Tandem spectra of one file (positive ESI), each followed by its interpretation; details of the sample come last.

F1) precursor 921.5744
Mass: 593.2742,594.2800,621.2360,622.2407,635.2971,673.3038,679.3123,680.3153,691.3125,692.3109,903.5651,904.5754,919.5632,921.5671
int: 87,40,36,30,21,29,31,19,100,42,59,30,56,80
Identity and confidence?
Ion formula probably C55H77N4O8+. (p = 0.57). Retention time: 10.2 min.
Peak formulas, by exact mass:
  593.2742 C35H37N4O5+
  621.2360 C37H35NO8+•
  622.2407 C37H36NO8+
  635.2971 C40H43O7+
  679.3123 C39H43N4O7+
  691.3125 C42H45NO8+•
  692.3109 C41H44N2O8+•
  903.5651 C55H75N4O7+ (H2O lost)

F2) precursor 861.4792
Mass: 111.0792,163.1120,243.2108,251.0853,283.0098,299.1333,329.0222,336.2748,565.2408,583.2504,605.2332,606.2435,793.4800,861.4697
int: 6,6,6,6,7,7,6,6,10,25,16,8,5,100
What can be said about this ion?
By mass alone: 163.1120 C11H15O+. Retention time: 10.5 min.

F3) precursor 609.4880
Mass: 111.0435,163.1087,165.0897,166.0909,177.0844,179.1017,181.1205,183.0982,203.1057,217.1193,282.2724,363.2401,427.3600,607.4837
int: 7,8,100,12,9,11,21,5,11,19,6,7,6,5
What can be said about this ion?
Ion formula probably C40H65O4+. A better scan would help confirm this. Retention time: 9.6 min.

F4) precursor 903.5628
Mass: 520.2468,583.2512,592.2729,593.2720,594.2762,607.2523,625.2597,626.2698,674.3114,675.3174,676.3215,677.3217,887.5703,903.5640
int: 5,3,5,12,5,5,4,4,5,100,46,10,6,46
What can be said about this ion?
C55H75N4O7+; most likely C55H74N4O7 as [M+H]+. No structure assigned. A better scan would help confirm this. (p = 0.77). Retention time: 10.3 min.
Peak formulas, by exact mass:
  520.2468 C34H34NO4+
  607.2523 C35H35N4O6+
  674.3114 C42H44NO7+
  675.3174 C40H43N4O6+
  903.5640 precursor
Structure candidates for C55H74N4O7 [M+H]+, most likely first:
  0.05 CCC1=C(C)C2=NC1=CC1=C(C)C3=C(O)C(O)(C(=O)OC)C(=C4NC(=CC5=NC(=C2)C(C(C)=O)=C5C)C(C)C4CCC(=O)OCC=C(C)CCCC(C)CCCC(C)CCCC(C)C)C3=N1
  0.05 C=Cc1c(C)c2cc3nc(c4c5nc(cc6[nH]c(cc1[nH]2)c(C)c6CC)C(C)=C5C(=O)OC4(O)C(=O)OC)C(CCC(=O)OCC=C(C)CCCC(C)CCCC(C)CCCC(C)C)C3C
  0.90 none of these

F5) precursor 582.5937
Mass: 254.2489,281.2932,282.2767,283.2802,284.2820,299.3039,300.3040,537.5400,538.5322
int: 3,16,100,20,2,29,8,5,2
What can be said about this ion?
Ion formula probably C36H76N3O2+. A better scan would help confirm this. Retention time: 10.4 min.

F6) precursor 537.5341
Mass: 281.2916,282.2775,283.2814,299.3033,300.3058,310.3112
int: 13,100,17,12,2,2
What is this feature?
Candidate ion formulas, none certain: C34H69N2O2+ (47% of fragment height). Retention time: 10.4 min.

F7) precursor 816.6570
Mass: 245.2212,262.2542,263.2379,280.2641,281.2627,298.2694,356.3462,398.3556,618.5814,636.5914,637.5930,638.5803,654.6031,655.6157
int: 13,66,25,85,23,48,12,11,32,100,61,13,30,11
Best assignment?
A weak lead: HexCer 40:1;O4, C46H89NO10, [M+H]+. (p = 0.64). Retention time: 9.9 min.
Peak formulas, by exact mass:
  263.2379 C18H31O+
  280.2641 C18H34NO+
  398.3556 C28H46O+•
  618.5814 C40H76NO3+
  636.5914 C40H78NO4+
  637.5930 C44H77O2+
  654.6031 C40H80NO5+

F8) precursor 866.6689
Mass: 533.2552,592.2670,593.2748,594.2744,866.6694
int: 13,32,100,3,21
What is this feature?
Ion formula probably C48H93NNaO10+. Another ion of the same compound would help confirm this. Some main peaks are unassigned, so the spectrum may be mixed. Retention time: 10.5 min.

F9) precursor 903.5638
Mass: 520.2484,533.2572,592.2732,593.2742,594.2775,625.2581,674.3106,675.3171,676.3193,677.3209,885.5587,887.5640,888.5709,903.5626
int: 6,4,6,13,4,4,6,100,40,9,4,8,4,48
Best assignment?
C55H75N4O7+; most likely C55H74N4O7 as [M+H]+. No structure assigned. A better scan would help confirm this. (p = 0.74). Retention time: 10.3 min.
Peak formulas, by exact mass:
  520.2484 C34H34NO4+
  593.2742 C35H37N4O5+
  674.3106 C42H44NO7+
  675.3171 C40H43N4O6+
  903.5626 precursor

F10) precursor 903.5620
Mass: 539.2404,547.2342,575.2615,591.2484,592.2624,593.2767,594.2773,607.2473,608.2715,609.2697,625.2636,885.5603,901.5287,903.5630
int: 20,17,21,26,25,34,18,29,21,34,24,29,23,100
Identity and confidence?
Ion formula probably C55H75N4O7+. (p = 0.58). Retention time: 9.9 min.
Peak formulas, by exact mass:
  539.2404 C34H35O6+
  547.2342 C33H31N4O4+
  575.2615 C32H37N3O7+•
  591.2484 C36H35N2O6+
  593.2767 C35H37N4O5+
  609.2697 C35H37N4O6+
  625.2636 C35H37N4O7+
  903.5630 precursor

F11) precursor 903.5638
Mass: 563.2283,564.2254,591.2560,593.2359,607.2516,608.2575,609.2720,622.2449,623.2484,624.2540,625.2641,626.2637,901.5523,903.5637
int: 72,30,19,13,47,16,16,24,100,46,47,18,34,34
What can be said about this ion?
C55H75N4O7+; most likely C55H74N4O7 as [M+H]+. No structure assigned. Class: Tetrapyrroles and derivatives. (p = 0.82). Retention time: 10.5 min.
Peak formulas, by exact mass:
  563.2283 C33H31N4O5+
  564.2254 C34H32N2O6+•
  593.2359 C34H33N4O6+
  607.2516 C35H35N4O6+
  609.2720 C35H37N4O6+
  622.2449 C35H34N4O7+•
  623.2484 C35H35N4O7+
  625.2641 C35H37N4O7+
  903.5637 precursor
Structure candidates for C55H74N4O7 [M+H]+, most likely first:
  0.07 CCC1=C(C)C2=NC1=CC1=C(C)C3=C(O)C(O)(C(=O)OC)C(=C4NC(=CC5=NC(=C2)C(C(C)=O)=C5C)C(C)C4CCC(=O)OCC=C(C)CCCC(C)CCCC(C)CCCC(C)C)C3=N1
  0.06 C=Cc1c(C)c2cc3nc(c4c5nc(cc6[nH]c(cc1[nH]2)c(C)c6CC)C(C)=C5C(=O)OC4(O)C(=O)OC)C(CCC(=O)OCC=C(C)CCCC(C)CCCC(C)CCCC(C)C)C3C
  0.87 none of these

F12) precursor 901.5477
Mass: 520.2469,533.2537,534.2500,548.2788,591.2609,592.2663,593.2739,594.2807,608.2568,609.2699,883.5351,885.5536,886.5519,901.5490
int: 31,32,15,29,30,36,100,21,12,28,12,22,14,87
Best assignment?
Ion formula probably C55H73N4O7+. Another ion of the same compound would help confirm this. (p = 0.63). Retention time: 9.7 min.
Peak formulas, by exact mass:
  520.2469 C34H34NO4+
  534.2500 C31H36NO7+
  548.2788 C36H38NO4+
  591.2609 C35H35N4O5+
  592.2663 C37H38NO6+
  593.2739 C35H37N4O5+
  594.2807 C35H38N4O5+•
  609.2699 C35H37N4O6+
  883.5351 C55H71N4O6+ (H2O lost)
  901.5490 precursor

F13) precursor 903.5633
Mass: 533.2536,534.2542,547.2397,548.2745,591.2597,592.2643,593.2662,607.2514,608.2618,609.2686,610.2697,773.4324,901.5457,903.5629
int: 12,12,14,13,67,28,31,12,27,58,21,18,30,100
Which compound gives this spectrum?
C55H75N4O7+; most likely C55H74N4O7 as [M+H]+. No structure assigned. (p = 0.80). Retention time: 10.0 min.
Peak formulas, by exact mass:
  548.2745 C31H38N3O6+
  591.2597 C35H35N4O5+
  593.2662 C36H37N2O6+
  607.2514 C35H35N4O6+
  608.2618 C37H38NO7+
  609.2686 C35H37N4O6+
  903.5629 precursor

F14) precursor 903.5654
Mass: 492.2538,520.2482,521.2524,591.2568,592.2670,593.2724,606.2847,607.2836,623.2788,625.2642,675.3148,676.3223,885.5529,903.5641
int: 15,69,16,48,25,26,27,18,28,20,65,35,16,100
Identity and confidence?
C55H75N4O7+; most likely C55H74N4O7 as [M+H]+. No structure assigned. Class: Tetrapyrroles and derivatives. (p = 0.79). Retention time: 10.5 min.
Peak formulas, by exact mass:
  492.2538 C33H34NO3+
  520.2482 C34H34NO4+
  591.2568 C35H35N4O5+
  592.2670 C37H38NO6+
  593.2724 C35H37N4O5+
  606.2847 C38H40NO6+
  625.2642 C35H37N4O7+
  675.3148 C40H43N4O6+
  676.3223 C40H44N4O6+•
  885.5529 C55H73N4O6+ (H2O lost)
  903.5641 precursor

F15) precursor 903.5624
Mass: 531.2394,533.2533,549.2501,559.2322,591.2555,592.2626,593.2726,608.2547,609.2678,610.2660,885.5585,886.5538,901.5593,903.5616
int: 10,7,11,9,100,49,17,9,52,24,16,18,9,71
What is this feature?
C55H75N4O7+; most likely C55H74N4O7 as [M+H]+. No structure assigned. Retention time: 9.9 min.

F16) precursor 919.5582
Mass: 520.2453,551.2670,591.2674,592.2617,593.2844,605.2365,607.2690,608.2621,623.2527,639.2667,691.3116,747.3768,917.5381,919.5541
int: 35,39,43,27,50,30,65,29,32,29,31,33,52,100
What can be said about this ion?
Ion formula probably C55H75N4O8+. A better scan would help confirm this. (p = 0.79). Retention time: 9.7 min.
Peak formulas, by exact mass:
  551.2670 C33H35N4O4+
  591.2674 C33H39N2O8+
  593.2844 C33H41N2O8+
  605.2365 C35H33N4O6+
  607.2690 C38H39O7+
  608.2621 C37H38NO7+
  623.2527 C35H35N4O7+
  639.2667 C37H39N2O8+
  691.3116 C40H43N4O7+
  747.3768 C44H51N4O7+
  919.5541 precursor

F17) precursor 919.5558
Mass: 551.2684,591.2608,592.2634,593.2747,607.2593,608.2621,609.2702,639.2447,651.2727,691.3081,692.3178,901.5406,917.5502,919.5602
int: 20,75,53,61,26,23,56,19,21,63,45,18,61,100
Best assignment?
Ion formula probably C55H75N4O8+. (p = 0.55). Retention time: 9.8 min.
Peak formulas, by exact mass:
  551.2684 C35H37NO5+•
  591.2608 C35H35N4O5+
  592.2634 C32H38N3O8+
  593.2747 C35H37N4O5+
  608.2621 C37H38NO7+
  609.2702 C35H37N4O6+
  639.2447 C35H35N4O8+
  651.2727 C38H39N2O8+
  692.3178 C42H46NO8+
  919.5602 precursor

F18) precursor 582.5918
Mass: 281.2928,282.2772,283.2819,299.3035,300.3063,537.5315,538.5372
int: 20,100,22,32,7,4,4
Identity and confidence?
Ion formula probably C36H76N3O2+. A better scan would help confirm this. Retention time: 10.4 min.

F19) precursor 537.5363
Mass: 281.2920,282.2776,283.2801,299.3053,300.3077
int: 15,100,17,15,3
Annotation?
Tentatively N-[2-(hexadecanoylamino)ethyl]hexadecanamide, CCCCCCCCCCCCCCCC(=O)NCCNC(=O)CCCCCCCCCCCCCCC or a related isomer (C34H68N2O2, [M+H]+). Class: Fatty Acyls. (p = 0.68). Retention time: 10.4 min.
Peak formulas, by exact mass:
  282.2776 C18H36NO+
  299.3053 C18H39N2O+
Structure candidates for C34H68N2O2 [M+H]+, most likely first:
  0.68 N-[2-(hexadecanoylamino)ethyl]hexadecanamide, CCCCCCCCCCCCCCCC(=O)NCCNC(=O)CCCCCCCCCCCCCCC
  0.32 none of these

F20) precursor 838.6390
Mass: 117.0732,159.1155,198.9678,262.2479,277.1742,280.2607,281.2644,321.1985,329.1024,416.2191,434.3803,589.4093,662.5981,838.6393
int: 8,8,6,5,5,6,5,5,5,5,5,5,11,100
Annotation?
Ion formula probably C46H89NNaO10+. Another ion of the same compound would help confirm this. Retention time: 9.9 min.

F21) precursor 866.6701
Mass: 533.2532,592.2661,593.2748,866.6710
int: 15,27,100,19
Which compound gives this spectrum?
Ion formula C48H93NNaO10+; adduct and structure open. Another ion of the same compound would help confirm this. Some main peaks are unassigned, so the spectrum may be mixed. Retention time: 10.6 min.

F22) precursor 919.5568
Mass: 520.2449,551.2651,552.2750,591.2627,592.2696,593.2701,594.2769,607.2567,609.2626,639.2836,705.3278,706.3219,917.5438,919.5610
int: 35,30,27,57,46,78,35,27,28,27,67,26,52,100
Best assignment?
C55H75N4O8+; most likely C55H74N4O8 as [M+H]+. No structure assigned. A better scan would help confirm this. (p = 0.71). Retention time: 9.6 min.
Peak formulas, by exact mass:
  520.2449 C29H34N3O6+
  552.2750 C35H38NO5+
  591.2627 C35H35N4O5+
  592.2696 C37H38NO6+
  593.2701 C32H39N3O8+•
  607.2567 C35H35N4O6+
  639.2836 C36H39N4O7+
  705.3278 C41H45N4O7+
  706.3219 C42H46N2O8+•
  919.5610 precursor

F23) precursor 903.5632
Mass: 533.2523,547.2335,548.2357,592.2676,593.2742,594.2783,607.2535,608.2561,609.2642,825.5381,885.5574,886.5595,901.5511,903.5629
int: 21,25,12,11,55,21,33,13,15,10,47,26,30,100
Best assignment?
C55H75N4O7+; most likely C55H74N4O7 as [M+H]+. No structure assigned. Class: Tetrapyrroles and derivatives. (p = 0.80). Retention time: 9.5 min.
Peak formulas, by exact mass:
  547.2335 C33H31N4O4+
  592.2676 C37H38NO6+
  593.2742 C35H37N4O5+
  607.2535 C35H35N4O6+
  825.5381 C51H73N2O7+ (C4H2N2 lost)
  886.5595 C55H74N4O6+•
  903.5629 precursor

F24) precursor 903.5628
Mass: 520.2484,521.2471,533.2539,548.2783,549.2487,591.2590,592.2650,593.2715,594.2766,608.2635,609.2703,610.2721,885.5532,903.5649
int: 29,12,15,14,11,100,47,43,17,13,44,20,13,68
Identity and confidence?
C55H75N4O7+; most likely C55H74N4O7 as [M+H]+. No structure assigned. Class: Tetrapyrroles and derivatives. (p = 0.87). Retention time: 10.0 min.
Peak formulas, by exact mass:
  520.2484 C34H34NO4+
  548.2783 C36H38NO4+
  549.2487 C33H33N4O4+
  591.2590 C35H35N4O5+
  608.2635 C37H38NO7+
  609.2703 C35H37N4O6+
  885.5532 C55H73N4O6+ (H2O lost)
  903.5649 precursor

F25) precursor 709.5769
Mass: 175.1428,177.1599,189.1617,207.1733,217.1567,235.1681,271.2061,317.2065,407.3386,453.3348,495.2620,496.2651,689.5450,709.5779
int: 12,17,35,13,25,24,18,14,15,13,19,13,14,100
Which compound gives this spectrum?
Ion formula C46H77O5+; adduct and structure open. A better scan would help confirm this. Retention time: 10.5 min.

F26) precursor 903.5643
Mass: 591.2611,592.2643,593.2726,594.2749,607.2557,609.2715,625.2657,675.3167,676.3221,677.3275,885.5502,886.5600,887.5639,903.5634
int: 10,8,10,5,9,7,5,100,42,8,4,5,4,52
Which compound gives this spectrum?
C55H75N4O7+; most likely C55H74N4O7 as [M+H]+. No structure assigned. A better scan would help confirm this. (p = 0.77). Retention time: 10.4 min.
Peak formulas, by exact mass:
  591.2611 C35H35N4O5+
  593.2726 C35H37N4O5+
  607.2557 C35H35N4O6+
  609.2715 C35H37N4O6+
  625.2657 C35H37N4O7+
  675.3167 C40H43N4O6+
  885.5502 C55H73N4O6+ (H2O lost)
  903.5634 precursor

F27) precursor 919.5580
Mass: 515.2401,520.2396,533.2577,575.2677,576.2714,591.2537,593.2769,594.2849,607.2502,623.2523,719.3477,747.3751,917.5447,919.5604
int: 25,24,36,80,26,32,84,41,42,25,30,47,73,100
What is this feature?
Ion formula probably C55H75N4O8+. A better scan would help confirm this. (p = 0.79). Retention time: 9.7 min.
Peak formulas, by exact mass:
  533.2577 C26H37N4O8+
  575.2677 C35H35N4O4+
  593.2769 C35H37N4O5+
  594.2849 C37H40NO6+
  623.2523 C35H35N4O7+
  719.3477 C44H49NO8+•
  747.3751 C44H51N4O7+
  919.5604 precursor

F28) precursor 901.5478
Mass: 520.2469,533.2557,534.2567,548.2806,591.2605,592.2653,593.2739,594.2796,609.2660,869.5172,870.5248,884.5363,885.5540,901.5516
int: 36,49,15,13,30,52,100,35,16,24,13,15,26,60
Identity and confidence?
Ion formula probably C55H73N4O7+. Another ion of the same compound would help confirm this. (p = 0.67). Retention time: 9.7 min.
Peak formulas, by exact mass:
  520.2469 C34H34NO4+
  548.2806 C36H38NO4+
  591.2605 C35H35N4O5+
  592.2653 C35H36N4O5+•
  593.2739 C35H37N4O5+
  869.5172 C54H69N4O6+ (CH4O lost)
  870.5248 C54H70N4O6+•
  901.5516 precursor

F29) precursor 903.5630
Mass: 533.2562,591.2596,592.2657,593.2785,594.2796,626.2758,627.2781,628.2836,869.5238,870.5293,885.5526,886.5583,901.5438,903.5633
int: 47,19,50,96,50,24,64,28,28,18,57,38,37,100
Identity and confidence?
C55H75N4O7+; most likely C55H74N4O7 as [M+H]+. No structure assigned. Class: Tetrapyrroles and derivatives. (p = 0.90). Retention time: 9.8 min.
Peak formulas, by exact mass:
  533.2562 C33H33N4O3+
  591.2596 C35H35N4O5+
  592.2657 C35H36N4O5+•
  593.2785 C37H39NO6+•
  626.2758 C35H38N4O7+•
  627.2781 C35H39N4O7+
  869.5238 C54H69N4O6+ (CH6O lost)
  870.5293 C54H70N4O6+•
  885.5526 C55H73N4O6+ (H2O lost)
  886.5583 C55H74N4O6+•
  903.5633 precursor

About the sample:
Organism or sample type: Atta texana
Mass spectrometer: maXis
Sample: method: C18 reversed phase LC, maXis Q-TOF, ESI positive; extract: dichloromethane-methanol (2:1); setting: fungus garden layer A; material: fungus garden
Title: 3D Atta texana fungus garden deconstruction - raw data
Keywords: Atta texana, Fungus-growing Atta texana
MassIVE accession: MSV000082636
